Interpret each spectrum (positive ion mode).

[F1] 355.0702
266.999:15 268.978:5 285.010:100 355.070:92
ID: Reads as siloxane background ion. Retention 28.2 min.

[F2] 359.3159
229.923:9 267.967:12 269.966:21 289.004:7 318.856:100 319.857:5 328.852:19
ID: Composition C21H43O4+; not identified further. This scan alone may not settle the call. Some main peaks are unassigned, so the spectrum may be mixed. Retention 28.3 min.

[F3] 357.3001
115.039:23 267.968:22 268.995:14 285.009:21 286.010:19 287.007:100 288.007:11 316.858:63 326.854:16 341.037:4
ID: Composition C21H41O4+; not identified further. This scan alone may not settle the call. Retention 28.3 min.

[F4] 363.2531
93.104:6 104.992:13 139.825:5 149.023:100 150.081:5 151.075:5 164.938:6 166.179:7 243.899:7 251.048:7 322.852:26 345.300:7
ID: Tentatively Diheptyl phthalate, CCCCCCCOC(=O)c1ccccc1C(=O)OCCCCCCC or a related isomer (C22H34O4, [M+H]+). Likely class: Benzene and substituted derivatives. This scan alone may not settle the call. Retention 28.4 min.
Ranked candidates for C22H34O4 [M+H]+: Diheptyl phthalate, CCCCCCCOC(=O)c1ccccc1C(=O)OCCCCCCC: 0.18; Diisoheptyl phthalate, CC(C)CCCCOC(=O)c1ccccc1C(=O)OCCCCC(C)C: 0.06; 2-tetradecoxycarbonylbenzoic acid, CCCCCCCCCCCCCCOC(=O)c1ccccc1C(=O)O: 0.03; diheptan-3-yl benzene-1,2-dicarboxylate, CCCCC(CC)OC(=O)c1ccccc1C(=O)OC(CC)CCCC: 0.03; 2-(12-methyltridecoxycarbonyl)benzoic acid, CC(C)CCCCCCCCCCCOC(=O)c1ccccc1C(=O)O: 0.03; something else: 0.67
Annotated peaks: m/z 149.023 C8H5O3+; m/z 151.075 C9H11O2+

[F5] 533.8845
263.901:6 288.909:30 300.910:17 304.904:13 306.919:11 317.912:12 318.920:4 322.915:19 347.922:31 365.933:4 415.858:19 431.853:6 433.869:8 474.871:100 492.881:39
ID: Reads as inorganic or metal-containing ion. Retention 28.8 min.

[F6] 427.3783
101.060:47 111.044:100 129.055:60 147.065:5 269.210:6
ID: Likely formula C26H50O4 ([M+H]+, ion C26H51O4+). Likely class: Fatty Acyls. Retention 28.8 min.
Ranked candidates for C26H50O4 [M+H]+: bis(8-methylnonyl) hexanedioate, CC(C)CCCCCCCOC(=O)CCCCC(=O)OCCCCCCCC(C)C: 0.21; didecyl hexanedioate, CCCCCCCCCCOC(=O)CCCCC(=O)OCCCCCCCCCC: 0.08; bis(5-methyl-2-propan-2-ylhexyl) hexanedioate, CC(C)CCC(COC(=O)CCCCC(=O)OCC(CCC(C)C)C(C)C)C(C)C: 0.03; something else: 0.68
Annotated peaks: m/z 101.060 C5H9O2+; m/z 111.044 C6H7O2+; m/z 129.055 C6H9O3+; m/z 147.065 C6H11O4+; m/z 269.210 C16H29O3+ (loss of C10H22O)

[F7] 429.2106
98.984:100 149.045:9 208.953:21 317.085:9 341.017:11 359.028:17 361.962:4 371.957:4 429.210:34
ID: Likely formula C20H38O4S2 ([M+Na]+, ion C20H38NaO4S2+). Another ion of the same compound would help confirm this. Retention 28.8 min.
Annotated peaks: m/z 149.045 C6H13S2+; m/z 317.085 C12H22NaO4S2+ (loss of C8H16); m/z 429.210 precursor

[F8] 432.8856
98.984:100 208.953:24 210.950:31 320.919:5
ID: Reads as inorganic or metal-containing ion. Retention 28.9 min.

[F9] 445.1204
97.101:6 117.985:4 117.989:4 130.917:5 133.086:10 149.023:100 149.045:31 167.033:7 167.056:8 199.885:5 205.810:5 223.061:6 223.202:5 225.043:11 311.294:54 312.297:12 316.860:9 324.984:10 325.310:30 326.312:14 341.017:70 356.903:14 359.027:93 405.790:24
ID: Small ions: 149.045 C5H9O5+, 133.086 C6H13O3+, 97.101 C7H13+. Retention 28.9 min.

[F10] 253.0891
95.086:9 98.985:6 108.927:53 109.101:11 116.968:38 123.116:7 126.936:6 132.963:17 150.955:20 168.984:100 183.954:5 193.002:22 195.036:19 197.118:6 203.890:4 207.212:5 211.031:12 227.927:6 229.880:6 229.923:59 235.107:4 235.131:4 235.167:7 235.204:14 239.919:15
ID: Small ions: 123.116 C9H15+, 109.101 C8H13+, 95.086 C7H11+. Retention 29.3 min.

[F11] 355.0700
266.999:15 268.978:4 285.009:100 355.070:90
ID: Reads as siloxane background ion. Retention 29.3 min.

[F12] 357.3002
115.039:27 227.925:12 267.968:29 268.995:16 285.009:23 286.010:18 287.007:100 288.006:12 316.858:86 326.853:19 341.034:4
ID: Ion formula probably C21H41O4+. This scan alone may not settle the call. Some main peaks are unassigned, so the spectrum may be mixed. Retention 29.4 min.

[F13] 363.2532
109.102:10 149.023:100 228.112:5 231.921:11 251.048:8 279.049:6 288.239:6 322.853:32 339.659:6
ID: Tentatively Diheptyl phthalate, CCCCCCCOC(=O)c1ccccc1C(=O)OCCCCCCC or a related isomer (C22H34O4, [M+H]+). This scan alone may not settle the call. Retention 29.5 min.
Ranked candidates for C22H34O4 [M+H]+: Diheptyl phthalate, CCCCCCCOC(=O)c1ccccc1C(=O)OCCCCCCC: 0.11; something else: 0.89
Annotated peaks: m/z 109.102 C8H13+; m/z 149.023 C8H5O3+

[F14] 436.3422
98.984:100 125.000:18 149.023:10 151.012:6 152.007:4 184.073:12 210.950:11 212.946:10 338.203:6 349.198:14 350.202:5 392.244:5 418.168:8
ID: Ion formula probably C26H46NO4+. This scan alone may not settle the call. Retention 29.8 min.

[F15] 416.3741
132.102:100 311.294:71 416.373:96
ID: Tentatively CCCCCCCCCCCCCCCCCC(=O)OCCN(CCO)CCO or a related isomer (C24H49NO4, [M+H]+). Likely class: Fatty Acyls. Retention 29.8 min.
Ranked candidates for C24H49NO4 [M+H]+: CCCCCCCCCCCCCCCCCC(=O)OCCN(CCO)CCO: 0.64; something else: 0.36
Annotated peaks: m/z 132.102 C6H14NO2+; m/z 311.294 C20H39O2+ (loss of C4H11NO2); m/z 416.373 precursor

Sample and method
Source: Homo sapiens
Acquired on: LTQ Orbitrap Velos
Preparation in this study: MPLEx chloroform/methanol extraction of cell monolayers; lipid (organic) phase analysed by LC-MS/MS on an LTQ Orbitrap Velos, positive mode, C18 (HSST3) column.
Material: cultured lung cells, lipid extract
Method: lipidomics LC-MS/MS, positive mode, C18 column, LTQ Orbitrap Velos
Time: 0 h
Extract: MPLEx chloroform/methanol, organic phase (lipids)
Treatment: mock infection
Strain: Calu-3
Data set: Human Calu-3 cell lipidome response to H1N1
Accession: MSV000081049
